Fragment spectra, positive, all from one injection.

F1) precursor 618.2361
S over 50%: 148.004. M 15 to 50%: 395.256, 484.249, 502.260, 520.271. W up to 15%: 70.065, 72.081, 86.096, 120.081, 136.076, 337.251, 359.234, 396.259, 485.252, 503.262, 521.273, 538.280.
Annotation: [M+Na]+ of C26H45NO10S2; a weak lead is 3-Sulfocholyltaurine, CC(CCC(=O)NCCS(=O)(=O)O)C1CCC2C3C(O)CC4CC(OS(=O)(=O)O)CCC4(C)C3CC(O)C12C or something close to it. A better scan would help confirm this. Elutes at 3.3 min.
Structure candidates for C26H45NO10S2 [M+Na]+, most likely first: 3-Sulfocholyltaurine, CC(CCC(=O)NCCS(=O)(=O)O)C1CCC2C3C(O)CC4CC(OS(=O)(=O)O)CCC4(C)C3CC(O)C12C: 0.11; CC(CCC(=O)NCCS(=O)(=O)O)C1CCC2C3C(OS(=O)(=O)O)CC4CC(O)CCC4(C)C3CC(O)C12C: 0.07; CC(CCC(=O)NCCS(=O)(=O)O)C1CCC2C3C(OS(=O)(=O)O)C(O)C4CC(O)CCC4(C)C3CCC12C: 0.06; other: 0.76

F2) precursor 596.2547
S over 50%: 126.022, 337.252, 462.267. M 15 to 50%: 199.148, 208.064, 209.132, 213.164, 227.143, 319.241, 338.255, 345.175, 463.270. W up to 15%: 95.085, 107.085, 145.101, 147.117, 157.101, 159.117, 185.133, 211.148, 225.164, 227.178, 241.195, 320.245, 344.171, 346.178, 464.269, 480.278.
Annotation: Fragments: 337.252 C24H33O+, 319.241 C24H31+, 209.132 C16H17+, 126.022 C2H8NO3S+. [M+H]+ of C26H45NO10S2; a weak lead is 3-Sulfocholyltaurine, CC(CCC(=O)NCCS(=O)(=O)O)C1CCC2C3C(O)CC4CC(OS(=O)(=O)O)CCC4(C)C3CC(O)C12C or something close to it. Elutes at 3.3 min.
Structure candidates for C26H45NO10S2 [M+H]+, most likely first: 3-Sulfocholyltaurine, CC(CCC(=O)NCCS(=O)(=O)O)C1CCC2C3C(O)CC4CC(OS(=O)(=O)O)CCC4(C)C3CC(O)C12C: 0.40; CC(CCC(=O)NCCS(=O)(=O)O)C1CCC2C3C(OS(=O)(=O)O)CC4CC(O)CCC4(C)C3CC(O)C12C: 0.13; CC(CCC(=O)NCCS(=O)(=O)O)C1CCC2C3C(OS(=O)(=O)O)C(O)C4CC(O)CCC4(C)C3CCC12C: 0.06; other: 0.41

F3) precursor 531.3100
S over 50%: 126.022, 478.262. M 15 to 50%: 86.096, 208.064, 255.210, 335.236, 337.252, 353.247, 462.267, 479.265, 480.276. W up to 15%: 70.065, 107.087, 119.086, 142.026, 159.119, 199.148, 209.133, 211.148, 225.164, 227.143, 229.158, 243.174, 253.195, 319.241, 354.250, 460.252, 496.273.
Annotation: Ion formula probably C26H47N2O7S+. Elutes at 3.3 min.
Structure candidates for C26H43NO7S [M+NH4]+, most likely first: CC(CCC(=O)NCCS(=O)(=O)O)C1CCC2C3C(=O)C(O)C4CC(O)CCC4(C)C3CCC12C (in silico): 0.14; other: 0.86

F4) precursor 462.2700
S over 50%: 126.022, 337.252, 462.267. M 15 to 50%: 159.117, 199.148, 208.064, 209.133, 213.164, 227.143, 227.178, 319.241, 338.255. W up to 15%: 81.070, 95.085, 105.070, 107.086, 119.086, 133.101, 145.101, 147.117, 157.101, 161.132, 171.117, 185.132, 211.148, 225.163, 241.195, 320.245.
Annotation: Fragments: 337.252 C24H33O+, 126.022 C2H8NO3S+. Ion formula probably C26H40NO4S+. Elutes at 3.3 min.

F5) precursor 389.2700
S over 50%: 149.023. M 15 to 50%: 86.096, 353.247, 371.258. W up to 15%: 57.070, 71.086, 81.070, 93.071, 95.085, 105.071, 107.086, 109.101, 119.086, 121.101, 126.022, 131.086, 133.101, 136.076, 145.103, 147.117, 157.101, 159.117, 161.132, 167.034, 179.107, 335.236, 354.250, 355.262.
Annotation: Precursor loses H2O to 371.258, 2 H2O to 353.247. Fragments with one fitting formula: 159.117 C12H15+, 147.117 C11H15+, 133.101 C10H13+, 107.086 C8H11+, 95.085 C7H11+, 86.096 C5H12N+, 71.086 C5H11+, 57.070 C4H9+. Possible markers: 86.096 (leucine or isoleucine immonium). Elutes at 3.3 min.

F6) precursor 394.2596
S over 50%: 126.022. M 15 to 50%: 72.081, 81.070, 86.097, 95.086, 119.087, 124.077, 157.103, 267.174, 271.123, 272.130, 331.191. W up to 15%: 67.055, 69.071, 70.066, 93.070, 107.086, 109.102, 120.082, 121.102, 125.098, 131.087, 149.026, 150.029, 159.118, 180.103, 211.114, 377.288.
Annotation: Ion formula probably C22H36NO5+. A better scan would help confirm this. Elutes at 3.4 min.

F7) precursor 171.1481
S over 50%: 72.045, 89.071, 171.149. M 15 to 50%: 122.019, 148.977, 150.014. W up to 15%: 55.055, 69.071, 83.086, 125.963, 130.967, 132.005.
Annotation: Assigned ions: 89.071 C3H9N2O+, 83.086 C6H11+, 72.045 C3H6NO+, 55.055 C4H7+. [M+H]+ of C9H18N2O; best candidate, uncertain: 3-Cyclohexyl-1,1-dimethylurea, CN(C)C(=O)NC1CCCCC1. Elutes at 3.4 min.
Structure candidates for C9H18N2O [M+H]+, most likely first: 3-Cyclohexyl-1,1-dimethylurea, CN(C)C(=O)NC1CCCCC1: 0.62; other: 0.38

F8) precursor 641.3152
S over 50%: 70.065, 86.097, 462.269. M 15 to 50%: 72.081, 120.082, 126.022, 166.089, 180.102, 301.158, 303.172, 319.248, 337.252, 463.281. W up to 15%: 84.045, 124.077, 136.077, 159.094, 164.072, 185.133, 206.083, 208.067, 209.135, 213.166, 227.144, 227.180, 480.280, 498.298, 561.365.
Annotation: Fragments with one fitting formula: 124.077 C7H10NO+, 120.082 C8H10N+, 86.097 C5H12N+, 84.045 C4H6NO+, 72.081 C4H10N+, 70.065 C4H8N+. Possible markers: 120.082 (phenylalanine immonium), 86.097 (leucine or isoleucine immonium), 70.065 (proline immonium). Elutes at 3.4 min.

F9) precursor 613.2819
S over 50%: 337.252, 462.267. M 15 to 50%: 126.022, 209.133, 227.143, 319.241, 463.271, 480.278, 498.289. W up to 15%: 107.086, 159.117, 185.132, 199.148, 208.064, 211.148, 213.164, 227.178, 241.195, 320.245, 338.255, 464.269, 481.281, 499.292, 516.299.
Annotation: Main product ions: 498.289 C23H48NO6S2+, 227.143 C16H19O+, 208.064 C7H14NO4S+, 126.022 C2H8NO3S+. [M+NH4]+ of C26H45NO10S2; a weak lead is 3-Sulfocholyltaurine, CC(CCC(=O)NCCS(=O)(=O)O)C1CCC2C3C(O)CC4CC(OS(=O)(=O)O)CCC4(C)C3CC(O)C12C or something close to it. Elutes at 3.5 min.
Structure candidates for C26H45NO10S2 [M+NH4]+, most likely first: 3-Sulfocholyltaurine, CC(CCC(=O)NCCS(=O)(=O)O)C1CCC2C3C(O)CC4CC(OS(=O)(=O)O)CCC4(C)C3CC(O)C12C: 0.28; CC(CCC(=O)NCCS(=O)(=O)O)C1CCC2C3C(OS(=O)(=O)O)CC4CC(O)CCC4(C)C3CC(O)C12C: 0.14; CC(CCC(=O)NCCS(=O)(=O)O)C1CCC2C3C(O)CC4CC(O)CCC4(C)C3CC(OS(=O)(=O)O)C12C (in silico): 0.03; other: 0.55

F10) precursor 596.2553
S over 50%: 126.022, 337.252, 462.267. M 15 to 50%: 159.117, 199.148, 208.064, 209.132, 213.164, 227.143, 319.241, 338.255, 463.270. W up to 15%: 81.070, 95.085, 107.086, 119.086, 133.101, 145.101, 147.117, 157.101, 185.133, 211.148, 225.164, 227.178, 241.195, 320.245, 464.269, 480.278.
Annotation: Fragments: 337.252 C24H33O+, 126.022 C2H8NO3S+. [M+H]+ of C26H45NO10S2; a weak lead is 3-Sulfocholyltaurine, CC(CCC(=O)NCCS(=O)(=O)O)C1CCC2C3C(O)CC4CC(OS(=O)(=O)O)CCC4(C)C3CC(O)C12C or something close to it. Elutes at 3.5 min.
Structure candidates for C26H45NO10S2 [M+H]+, most likely first: 3-Sulfocholyltaurine, CC(CCC(=O)NCCS(=O)(=O)O)C1CCC2C3C(O)CC4CC(OS(=O)(=O)O)CCC4(C)C3CC(O)C12C: 0.40; CC(CCC(=O)NCCS(=O)(=O)O)C1CCC2C3C(OS(=O)(=O)O)CC4CC(O)CCC4(C)C3CC(O)C12C: 0.13; CC(CCC(=O)NCCS(=O)(=O)O)C1CCC2C3C(OS(=O)(=O)O)C(O)C4CC(O)CCC4(C)C3CCC12C: 0.06; other: 0.41

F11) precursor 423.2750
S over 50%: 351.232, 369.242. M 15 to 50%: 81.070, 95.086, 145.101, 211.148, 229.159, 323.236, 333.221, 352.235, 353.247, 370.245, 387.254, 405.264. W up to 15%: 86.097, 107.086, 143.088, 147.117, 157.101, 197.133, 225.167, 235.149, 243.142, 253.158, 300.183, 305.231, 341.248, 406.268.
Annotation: Precursor loses H2O to 405.264, 2 H2O to 387.254, 3 H2O to 369.242. Fragments with one fitting formula: 157.101 C12H13+, 147.117 C11H15+, 145.101 C11H13+, 107.086 C8H11+, 95.086 C7H11+, 86.097 C5H12N+, 81.070 C6H9+. Elutes at 3.5 min.

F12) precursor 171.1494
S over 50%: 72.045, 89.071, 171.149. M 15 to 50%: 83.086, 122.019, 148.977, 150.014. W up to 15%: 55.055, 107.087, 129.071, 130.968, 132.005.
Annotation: Main product ions: 107.087 C8H11+, 89.071 C3H9N2O+, 83.086 C6H11+, 72.045 C3H6NO+, 55.055 C4H7+. [M+H]+ of C9H18N2O; best candidate, uncertain: 3-Cyclohexyl-1,1-dimethylurea, CN(C)C(=O)NC1CCCCC1. Elutes at 3.5 min.
Structure candidates for C9H18N2O [M+H]+, most likely first: 3-Cyclohexyl-1,1-dimethylurea, CN(C)C(=O)NC1CCCCC1: 0.62; other: 0.38

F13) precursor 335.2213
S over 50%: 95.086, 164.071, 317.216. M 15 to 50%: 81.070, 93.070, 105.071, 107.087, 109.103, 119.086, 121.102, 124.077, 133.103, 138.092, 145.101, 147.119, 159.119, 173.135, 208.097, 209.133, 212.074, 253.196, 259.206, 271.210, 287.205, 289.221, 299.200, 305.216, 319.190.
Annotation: Peaks explained: 259.206 C18H27O+, 95.086 C7H11+. Likely formula C20H30O4 ([M+H]+, ion C20H31O4+). Much of the strong signal is not assigned to this ion. Elutes at 3.6 min.

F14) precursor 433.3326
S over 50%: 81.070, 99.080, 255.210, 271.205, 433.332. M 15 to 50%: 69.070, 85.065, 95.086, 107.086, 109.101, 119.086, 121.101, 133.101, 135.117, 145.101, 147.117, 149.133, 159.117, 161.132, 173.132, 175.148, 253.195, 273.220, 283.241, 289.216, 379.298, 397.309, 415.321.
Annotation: Precursor loses H2O to 415.321, 2 H2O to 397.309. Fragments with one fitting formula: 159.117 C12H15+, 147.117 C11H15+, 145.101 C11H13+, 121.101 C9H13+, 109.101 C8H13+, 107.086 C8H11+, 95.086 C7H11+, 81.070 C6H9+. Elutes at 3.6 min.

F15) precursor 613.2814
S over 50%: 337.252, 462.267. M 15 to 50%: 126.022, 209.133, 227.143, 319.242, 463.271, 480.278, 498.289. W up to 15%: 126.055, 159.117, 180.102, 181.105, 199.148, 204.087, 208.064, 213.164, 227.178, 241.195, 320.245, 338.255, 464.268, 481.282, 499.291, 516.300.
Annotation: Main product ions: 498.289 C23H48NO6S2+, 227.143 C16H19O+, 208.064 C7H14NO4S+, 199.148 C15H19+, 180.102 C10H14NO2+, 126.022 C2H8NO3S+. [M+NH4]+ of C26H45NO10S2; a weak lead is 3-Sulfocholyltaurine, CC(CCC(=O)NCCS(=O)(=O)O)C1CCC2C3C(O)CC4CC(OS(=O)(=O)O)CCC4(C)C3CC(O)C12C or something close to it. Elutes at 3.7 min.
Structure candidates for C26H45NO10S2 [M+NH4]+, most likely first: 3-Sulfocholyltaurine, CC(CCC(=O)NCCS(=O)(=O)O)C1CCC2C3C(O)CC4CC(OS(=O)(=O)O)CCC4(C)C3CC(O)C12C: 0.28; CC(CCC(=O)NCCS(=O)(=O)O)C1CCC2C3C(OS(=O)(=O)O)CC4CC(O)CCC4(C)C3CC(O)C12C: 0.14; CC(CCC(=O)NCCS(=O)(=O)O)C1CCC2C3C(O)CC4CC(O)CCC4(C)C3CC(OS(=O)(=O)O)C12C (in silico): 0.03; other: 0.55

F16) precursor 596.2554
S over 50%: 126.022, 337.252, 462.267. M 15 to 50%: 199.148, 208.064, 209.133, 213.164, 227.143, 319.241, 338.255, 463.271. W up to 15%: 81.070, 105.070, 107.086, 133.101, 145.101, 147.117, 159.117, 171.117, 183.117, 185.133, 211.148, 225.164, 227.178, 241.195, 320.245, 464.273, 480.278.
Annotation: Fragment formulas: 337.252 C24H33O+, 126.022 C2H8NO3S+. [M+H]+ of C26H45NO10S2; a weak lead is 3-Sulfocholyltaurine, CC(CCC(=O)NCCS(=O)(=O)O)C1CCC2C3C(O)CC4CC(OS(=O)(=O)O)CCC4(C)C3CC(O)C12C or something close to it. Elutes at 3.7 min.
Structure candidates for C26H45NO10S2 [M+H]+, most likely first: 3-Sulfocholyltaurine, CC(CCC(=O)NCCS(=O)(=O)O)C1CCC2C3C(O)CC4CC(OS(=O)(=O)O)CCC4(C)C3CC(O)C12C: 0.40; CC(CCC(=O)NCCS(=O)(=O)O)C1CCC2C3C(OS(=O)(=O)O)CC4CC(O)CCC4(C)C3CC(O)C12C: 0.13; CC(CCC(=O)NCCS(=O)(=O)O)C1CCC2C3C(OS(=O)(=O)O)C(O)C4CC(O)CCC4(C)C3CCC12C: 0.06; other: 0.41

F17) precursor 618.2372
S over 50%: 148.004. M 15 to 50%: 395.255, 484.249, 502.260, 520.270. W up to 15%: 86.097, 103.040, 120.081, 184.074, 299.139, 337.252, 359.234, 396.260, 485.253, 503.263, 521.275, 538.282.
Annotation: Fragment formulas: 538.282 C26H45NNaO7S+, 520.270 C26H43NNaO6S+, 184.074 C10H11NNaO+, 120.081 C8H10N+, 103.040 C4H7O3+, 86.097 C5H12N+. [M+Na]+ of C26H45NO10S2; a weak lead is 3-Sulfocholyltaurine, CC(CCC(=O)NCCS(=O)(=O)O)C1CCC2C3C(O)CC4CC(OS(=O)(=O)O)CCC4(C)C3CC(O)C12C or something close to it. Elutes at 3.7 min.
Structure candidates for C26H45NO10S2 [M+Na]+, most likely first: 3-Sulfocholyltaurine, CC(CCC(=O)NCCS(=O)(=O)O)C1CCC2C3C(O)CC4CC(OS(=O)(=O)O)CCC4(C)C3CC(O)C12C: 0.14; CC(CCC(=O)NCCS(=O)(=O)O)C1CCC2C3C(OS(=O)(=O)O)CC4CC(O)CCC4(C)C3CC(O)C12C: 0.09; CC(CCC(=O)NCCS(=O)(=O)O)C1CCC2C3C(OS(=O)(=O)O)C(O)C4CC(O)CCC4(C)C3CCC12C: 0.07; other: 0.70

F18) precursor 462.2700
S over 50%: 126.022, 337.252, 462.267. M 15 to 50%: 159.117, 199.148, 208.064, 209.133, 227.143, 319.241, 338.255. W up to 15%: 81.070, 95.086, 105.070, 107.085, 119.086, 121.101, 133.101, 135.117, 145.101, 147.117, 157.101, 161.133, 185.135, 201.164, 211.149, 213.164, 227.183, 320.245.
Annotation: Fragment formulas: 337.252 C24H33O+, 126.022 C2H8NO3S+. Ion formula probably C26H40NO4S+. Elutes at 3.7 min.

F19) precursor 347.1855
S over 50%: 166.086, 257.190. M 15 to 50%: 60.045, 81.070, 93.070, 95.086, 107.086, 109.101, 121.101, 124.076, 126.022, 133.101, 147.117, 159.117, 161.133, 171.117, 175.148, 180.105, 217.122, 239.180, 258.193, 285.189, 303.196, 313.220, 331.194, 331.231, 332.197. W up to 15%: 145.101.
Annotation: Likely formula C20H26O5 ([M+H]+, ion C20H27O5+). A better scan would help confirm this. Elutes at 3.7 min.

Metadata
Source: Mus musculus
Instrument: Q Exactive
Study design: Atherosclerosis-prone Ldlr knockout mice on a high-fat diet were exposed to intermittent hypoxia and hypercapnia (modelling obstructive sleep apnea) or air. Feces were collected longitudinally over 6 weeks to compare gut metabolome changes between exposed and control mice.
Genotype: Ldlr knockout
Medium: high-fat diet
Treatment: intermittent hypoxia and hypercapnia
Time: age 11.5 weeks
Method: RPLC positive mode Q Exactive
Material: feces
Health: obstructive sleep apnea model
Project: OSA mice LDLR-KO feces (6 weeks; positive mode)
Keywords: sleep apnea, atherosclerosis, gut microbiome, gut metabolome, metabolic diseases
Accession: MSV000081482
